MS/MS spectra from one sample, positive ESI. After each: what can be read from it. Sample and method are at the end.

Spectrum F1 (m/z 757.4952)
moz 195.0020, int 999, ion C3H9NaO6P+; moz 757.4947, int 392, ion C39H75NaO10P+ (precursor); moz 95.0853, int 51, ion C7H11+; moz 119.0846, int 48, ion C9H11+
Result: Ion formula probably C39H75NaO10P+. tR 22.6 min.

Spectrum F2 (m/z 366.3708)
moz 366.3708, int 999, ion C24H48NO+ (precursor); moz 83.0842, int 176, ion C6H11+; moz 349.3468, int 157; moz 97.1003, int 153, ion C7H13+; moz 81.0685, int 105, ion C6H9+;
moz 111.0786, int 98; moz 331.3339, int 83, ion C24H43+ loss of H2O + NH3; moz 69.0682, int 81; moz 100.0748, int 80, ion C5H10NO+; moz 121.0996, int 79, ion C9H13+;
moz 95.0844, int 63, ion C7H11+; moz 111.1154, int 62, ion C8H15+; moz 93.0688, int 60, ion C7H9+; moz 107.0843, int 55, ion C8H11+
Result: C24H48NO+; most likely C24H47NO as [M+H]+. No structure assigned. This scan alone may not settle the call. (p = 0.89). tR 19.2 min.

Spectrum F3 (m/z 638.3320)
moz 621.3090, int 999, ion C33H51O7P2+ loss of NH3; moz 223.0508, int 624, ion C11H12O3P+; moz 279.1133, int 428, ion C15H20O3P+; moz 622.3135, int 419; moz 509.1846, int 303, ion C25H35O7P2+ loss of C8H19N;
moz 453.1215, int 265, ion C21H27O7P2+ loss of C12H27N; moz 115.0855, int 188; moz 271.2053, int 173, ion C19H27O+; moz 241.0608, int 126, ion C11H14O4P+; moz 280.1170, int 110;
moz 297.1253, int 105, ion C22H17O+; moz 215.1415, int 102, ion C15H19O+; moz 510.1876, int 87; moz 565.2457, int 86, ion C29H43O7P2+ loss of C4H11N
Result: Ion formula probably C33H54NO7P2+. (p = 0.67). tR 18.2 min.
Ranked candidates for C33H50O7P2 [M+NH4]+: CC(C)(C)c1ccc(OP2OCC3(CO2)COP(=O)(Oc2ccc(C(C)(C)C)cc2C(C)(C)C)OC3)c(C(C)(C)C)c1 (0.45) | other (0.55)

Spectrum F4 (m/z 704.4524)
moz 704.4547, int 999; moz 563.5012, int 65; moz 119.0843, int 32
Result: Ion formula probably C42H64NaO7+. The selected precursor is its M+1 isotope peak. tR 20.2 min.

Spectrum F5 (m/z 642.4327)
moz 105.0686, int 999, ion C8H9+; moz 625.4055, int 263, ion C38H57O7+ loss of NH3; moz 626.4081, int 119; moz 106.0718, int 87; moz 111.0427, int 76, ion C6H7O2+;
moz 129.0537, int 53, ion C6H9O3+; moz 385.2951, int 42; moz 121.0633, int 41, ion C8H9O+
Result: Ion formula probably C38H60NO7+. (p = 0.63). tR 19.0 min.
Ranked candidates for C38H56O7 [M+NH4]+: CCCCCCCCCCCCCCCC(=O)OCC(O)C1OC(c2ccc(C)cc2)OC2COC(c3ccc(C)cc3)OC21 (in silico) (0.16) | other (0.84)

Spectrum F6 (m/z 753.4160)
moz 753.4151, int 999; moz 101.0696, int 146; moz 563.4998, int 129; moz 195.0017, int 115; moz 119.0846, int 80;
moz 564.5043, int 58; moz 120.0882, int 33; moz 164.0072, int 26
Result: Small ions: 119.0846 C9H11+, 101.0696 C4H9N2O+. tR 19.4 min.

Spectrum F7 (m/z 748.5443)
moz 119.0845, int 999, ion C9H11+; moz 748.5424, int 440, ion C40H79NO9P+ (precursor); moz 607.5247, int 209, ion C38H71O5+ loss of C2H8NO4P; moz 731.4310, int 171; moz 608.5321, int 102, ion C34H75NO5P+ loss of C6H4O4;
moz 101.0693, int 88; moz 95.0843, int 75, ion C7H11+; moz 97.0998, int 68, ion C7H13+; moz 111.1156, int 66, ion C8H15+; moz 120.0880, int 62;
moz 109.0995, int 59; moz 111.0433, int 53, ion C6H7O2+
Result: C40H79NO9P+; most likely C40H78NO9P as [M+H]+. No structure assigned. Likely class: Glycerophospholipids. This scan alone may not settle the call. (p = 0.78). tR 19.4 min.

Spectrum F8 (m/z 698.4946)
moz 119.0843, int 999, ion C9H11+; moz 681.4694, int 160, ion C42H65O7+ loss of NH3; moz 120.0880, int 101; moz 682.4728, int 76; moz 129.0533, int 46, ion C6H9O3+;
moz 135.0791, int 38
Result: C42H68NO7+; most likely C42H64O7 as [M+NH4]+. No structure assigned. (p = 0.72). tR 20.3 min.
Ranked candidates for C42H64O7 [M+NH4]+: CCCCCCCCCCCCCCCCCC(=O)OCC(O)C1OC(c2ccc(C)c(C)c2)OC2COC(c3ccc(C)c(C)c3)OC21 (0.33) | other (0.67)

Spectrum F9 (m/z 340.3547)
moz 340.3553, int 999, ion C22H46NO+ (precursor); moz 88.0750, int 117, ion C4H10NO+; moz 102.0899, int 90, ion C5H12NO+; moz 116.1064, int 48, ion C6H14NO+
Result: [M+H]+ of C22H45NO; a weak lead is Docosanamide, CCCCCCCCCCCCCCCCCCCCCC(N)=O or something close to it. Likely class: Fatty Acyls. (p = 0.69). tR 19.1 min.
Ranked candidates for C22H45NO [M+H]+: Docosanamide, CCCCCCCCCCCCCCCCCCCCCC(N)=O (0.69) | amylamine-C17:0, CCCCCCCCCCCCCCCCC(=O)NCCCCC (0.03) | other (0.28)

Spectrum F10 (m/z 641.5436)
moz 115.0855, int 999, ion C5H11N2O+; moz 641.5441, int 540, ion C37H73N2O6+ (precursor); moz 116.0695, int 241, ion C5H10NO2+; moz 70.0639, int 235, ion C4H8N+; moz 352.2829, int 125, ion C21H38NO3+;
moz 116.0885, int 79; moz 133.0959, int 75, ion C5H13N2O2+; moz 351.3001, int 58, ion C21H39N2O2+; moz 159.0746, int 47, ion C6H11N2O3+; moz 333.2897, int 45;
moz 237.2206, int 44, ion C16H29O+; moz 369.3104, int 35
Result: C37H73N2O6+; most likely C37H72N2O6 as [M+H]+. No structure assigned. (p = 0.84). tR 22.6 min.

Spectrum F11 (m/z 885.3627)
moz 119.0848, int 999, ion C9H11+; moz 885.3665, int 810, ion C53H59O8P2+ (precursor); moz 91.0531, int 154, ion C7H7+; moz 120.0883, int 98; moz 689.2430, int 88, ion C45H38O5P+ loss of C8H21O3P;
moz 377.0547, int 78, ion C21H14O5P+; moz 455.1007, int 69; moz 767.2881, int 68; moz 807.3211, int 63; moz 649.2115, int 58, ion C42H34O5P+;
moz 571.1665, int 51; moz 495.1333, int 45; moz 808.3204, int 39; moz 690.2458, int 36
Result: [M+H]+ of C53H58O8P2; best candidate, uncertain: CC(C)(c1ccccc1)c1ccc(OP2(=O)OCC3(CO2)COP(=O)(Oc2ccc(C(C)(C)c4ccccc4)cc2C(C)(C)c2ccccc2)OC3)c(C(C)(C)c2ccccc2)c1. This scan alone may not settle the call. (p = 0.52). tR 18.0 min.
Ranked candidates for C53H58O8P2 [M+H]+: CC(C)(c1ccccc1)c1ccc(OP2(=O)OCC3(CO2)COP(=O)(Oc2ccc(C(C)(C)c4ccccc4)cc2C(C)(C)c2ccccc2)OC3)c(C(C)(C)c2ccccc2)c1 (0.52) | other (0.48)

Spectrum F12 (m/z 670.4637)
moz 119.0844, int 999, ion C9H11+; moz 519.3663, int 361, ion C31H51O6+ loss of C9H13NO; moz 385.2932, int 286, ion C22H41O5+; moz 653.4374, int 219, ion C40H61O7+ loss of NH3; moz 135.0790, int 183, ion C9H11O+;
moz 239.2350, int 163, ion C16H31O+; moz 95.0845, int 118, ion C7H11+; moz 520.3679, int 115; moz 111.0429, int 108, ion C6H7O2+; moz 120.0877, int 104;
moz 654.4373, int 101; moz 129.0537, int 90, ion C6H9O3+; moz 501.3559, int 87, ion C31H49O5+ loss of C9H15NO2; moz 109.1001, int 81, ion C8H13+
Result: Ion formula probably C40H64NO7+. (p = 0.70). tR 19.3 min.
Ranked candidates for C40H60O7 [M+NH4]+: CCCCCCCCCCCCCCCC(=O)OCC(O)C1OC(c2ccc(C)c(C)c2)OC2COC(c3ccc(C)c(C)c3)OC21 (in silico) (0.11) | CCCCCCCCCCCCCCCC(=O)OC(CO)C1OC(c2ccc(C)c(C)c2)OC2COC(c3ccc(C)c(C)c3)OC21 (in silico) (0.03) | other (0.86)

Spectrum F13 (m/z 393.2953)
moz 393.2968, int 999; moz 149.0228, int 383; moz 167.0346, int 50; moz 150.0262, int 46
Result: C22H42NaO4+; most likely C22H42O4 as [M+Na]+. No structure assigned. tR 17.9 min.

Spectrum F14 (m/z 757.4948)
moz 195.0019, int 999, ion C3H9NaO6P+; moz 757.4949, int 305, ion C39H75NaO10P+ (precursor); moz 196.0042, int 43
Result: C39H75NaO10P+; most likely C39H75O10P as [M+Na]+. No structure assigned. (p = 0.98). tR 21.1 min.

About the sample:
Organism: Burkholderia
Mass spectrometer: impact
Preparation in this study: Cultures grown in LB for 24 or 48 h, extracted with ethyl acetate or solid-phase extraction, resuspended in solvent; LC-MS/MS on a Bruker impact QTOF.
Time: 48 h
Medium: LB
Strain: Burkholderia dolosa AU0645
Extract: ethyl acetate
Data set: Burkholderia trimethoprim LB
Accession: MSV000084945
